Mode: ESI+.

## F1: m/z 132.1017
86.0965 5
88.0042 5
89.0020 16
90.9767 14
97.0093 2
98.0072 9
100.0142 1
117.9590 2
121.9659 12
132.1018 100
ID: Ion C6H14NO2+, likely [M+H]+ of C6H13NO2; structure open. tR 573 s.

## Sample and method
Source: Homo sapiens
Instrument: Q Exactive
Clinical group: no disease reported
Material: tooth powder
Method: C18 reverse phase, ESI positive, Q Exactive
Extract: methanol-water (1:1)
Title: phase2 1000 teeth
Keywords: Teeth, Stains
Repository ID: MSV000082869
